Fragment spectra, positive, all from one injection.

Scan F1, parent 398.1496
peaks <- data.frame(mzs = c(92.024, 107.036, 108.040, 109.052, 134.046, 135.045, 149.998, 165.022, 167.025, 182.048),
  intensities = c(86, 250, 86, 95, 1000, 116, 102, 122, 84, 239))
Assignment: Ion C16H24N5O5S+, likely [M+H]+ of C16H23N5O5S; structure open. Likely class: Purine nucleosides. Confidence 0.81. It comes off at 1.2 min.
Annotated peaks: 92.024 = C4H2N3+ | 107.036 = C4H3N4+ | 109.052 = C4H5N4+ | 135.045 = C8H7O2+
Possible structures for C16H23N5O5S [M+H]+ (probability): 2-Methylthioribosyl-trans-zeatin, CSc1nc(NCC=C(C)CO)c2ncn(C3OC(CO)C(O)C3O)c2n1 0.14 | C=C(C)CC(O)Nc1nc(SC)nc2c1ncn2C1OC(CO)C(O)C1O 0.04 | none of these 0.82

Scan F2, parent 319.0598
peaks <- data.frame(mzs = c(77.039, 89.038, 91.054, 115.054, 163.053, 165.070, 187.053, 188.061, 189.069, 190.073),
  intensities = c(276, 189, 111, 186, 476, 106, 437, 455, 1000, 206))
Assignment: Low-mass fragments fit 77.039 C6H5+. Tentative formulas, best first: C11H15N2O7S+, score 0.14. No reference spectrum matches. It comes off at 1.7 min.

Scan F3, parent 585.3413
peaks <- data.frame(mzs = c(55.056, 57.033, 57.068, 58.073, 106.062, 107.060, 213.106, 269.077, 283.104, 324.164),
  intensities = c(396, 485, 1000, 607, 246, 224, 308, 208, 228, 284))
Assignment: Low-mass fragments fit 57.068 C4H9+, 57.033 C3H5O+, 55.056 C4H7+. No confident formula. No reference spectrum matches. It comes off at 2.9 min.

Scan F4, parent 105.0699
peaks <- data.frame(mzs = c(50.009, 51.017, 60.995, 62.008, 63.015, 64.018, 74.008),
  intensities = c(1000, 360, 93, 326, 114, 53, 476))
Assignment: Ion formula C8H9+; adduct and structure open. Some main peaks are unassigned, so the spectrum may be mixed. It comes off at 2.6 min.

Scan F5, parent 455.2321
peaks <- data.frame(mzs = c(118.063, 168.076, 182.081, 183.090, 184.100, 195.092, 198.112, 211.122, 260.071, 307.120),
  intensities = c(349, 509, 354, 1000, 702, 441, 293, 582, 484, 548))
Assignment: Tentative formulas, best first: C29H31N2O3+, score 0.12. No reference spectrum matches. It comes off at 2.2 min.

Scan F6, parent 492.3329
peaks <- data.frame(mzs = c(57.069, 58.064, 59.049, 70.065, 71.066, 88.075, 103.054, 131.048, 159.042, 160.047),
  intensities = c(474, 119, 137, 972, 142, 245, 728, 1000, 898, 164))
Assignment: Low-mass fragments fit 103.054 C8H7+, 88.075 C4H10NO+, 70.065 C4H8N+, 59.049 C3H7O+, 58.064 C3H8N+, 57.069 C4H9+. Possible markers: 70.065 (proline immonium). No confident formula. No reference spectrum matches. It comes off at 2.3 min.

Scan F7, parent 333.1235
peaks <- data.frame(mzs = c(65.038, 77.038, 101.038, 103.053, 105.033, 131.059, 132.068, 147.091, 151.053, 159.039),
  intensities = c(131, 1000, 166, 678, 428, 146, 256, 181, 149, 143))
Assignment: Tentative formulas, best first: C20H17N2O3+, score 0.15. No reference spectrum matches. It comes off at 1.6 min.

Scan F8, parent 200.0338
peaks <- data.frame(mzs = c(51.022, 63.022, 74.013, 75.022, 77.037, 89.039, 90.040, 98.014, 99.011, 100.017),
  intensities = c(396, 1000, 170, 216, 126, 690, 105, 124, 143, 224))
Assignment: Ion C11H6NO3+, likely [M+H]+ of C11H5NO3; structure open. Confidence 0.76. It comes off at 1.6 min.
Annotated peaks: 63.022 = C5H3+
Possible structures for C11H5NO3 [M+H]+ (probability): benzo[f][1,2]benzoxazole-4,9-dione, O=C1c2ccccc2C(=O)c2oncc21 0.33 | benzo[f][1,3]benzoxazole-4,9-dione, O=C1c2ccccc2C(=O)c2ocnc21 0.11 | furo[3,2-g]quinoline-4,9-dione, O=C1c2cccnc2C(=O)c2occc21 0.06 | none of these 0.50

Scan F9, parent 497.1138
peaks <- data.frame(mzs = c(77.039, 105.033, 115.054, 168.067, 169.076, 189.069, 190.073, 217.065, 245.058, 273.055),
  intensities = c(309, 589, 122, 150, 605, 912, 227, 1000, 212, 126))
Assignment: Low-mass fragments fit 77.039 C6H5+. No confident formula. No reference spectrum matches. It comes off at 1.8 min.

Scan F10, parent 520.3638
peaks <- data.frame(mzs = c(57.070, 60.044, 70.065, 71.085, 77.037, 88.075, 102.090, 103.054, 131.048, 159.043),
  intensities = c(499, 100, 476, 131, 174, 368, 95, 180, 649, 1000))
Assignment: Tentative formulas, best first: C27H54NO6S+, score 0.61; C30H50NO6+, score 0.29. Under C27H54NO6S+: peaks explained: 159.043 C10H7O2+, 131.048 C9H7O+, 103.054 C8H7+, 102.090 C5H12NO+, 88.075 C4H10NO+, 77.037 C6H5+, 71.085 C5H11+, 70.065 C4H8N+, 60.044 C2H6NO+, 57.070 C4H9+. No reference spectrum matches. It comes off at 2.4 min.

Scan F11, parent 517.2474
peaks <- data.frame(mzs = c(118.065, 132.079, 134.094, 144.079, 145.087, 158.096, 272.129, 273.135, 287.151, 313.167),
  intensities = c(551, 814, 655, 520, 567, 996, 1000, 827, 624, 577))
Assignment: Low-mass fragments fit 158.096 C11H12N+, 118.065 C8H8N+. No confident formula. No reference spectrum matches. It comes off at 2.6 min.

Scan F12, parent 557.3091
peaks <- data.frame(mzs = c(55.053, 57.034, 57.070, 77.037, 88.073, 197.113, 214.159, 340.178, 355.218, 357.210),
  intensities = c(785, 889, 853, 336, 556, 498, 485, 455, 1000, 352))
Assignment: Low-mass fragments fit 57.070 C4H9+, 57.034 C3H5O+, 55.053 C4H7+. No confident formula. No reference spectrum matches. It comes off at 2.8 min.

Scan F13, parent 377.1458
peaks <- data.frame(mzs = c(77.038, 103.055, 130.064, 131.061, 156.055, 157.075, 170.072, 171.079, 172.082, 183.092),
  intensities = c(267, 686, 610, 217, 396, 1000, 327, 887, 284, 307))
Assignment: Low-mass fragments fit 103.055 C8H7+. No confident formula. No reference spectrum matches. It comes off at 1.2 min.

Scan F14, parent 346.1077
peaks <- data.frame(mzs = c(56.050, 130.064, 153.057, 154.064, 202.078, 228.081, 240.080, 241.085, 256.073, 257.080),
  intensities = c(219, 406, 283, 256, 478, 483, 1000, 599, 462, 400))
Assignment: Likely metal adduct ion. Confidence 0.54. It comes off at 1.4 min.

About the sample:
Source: Antarctic bacteria
Instrument: Agilent QTOF
Preparation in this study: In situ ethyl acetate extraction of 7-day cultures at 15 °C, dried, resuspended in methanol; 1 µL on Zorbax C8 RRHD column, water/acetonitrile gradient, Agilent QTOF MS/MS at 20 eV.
Sample: medium: IMA
Study: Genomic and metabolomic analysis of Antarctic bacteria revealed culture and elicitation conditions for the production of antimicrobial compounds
Tags: Metabolome, Antarctic, Bacteria
Accession: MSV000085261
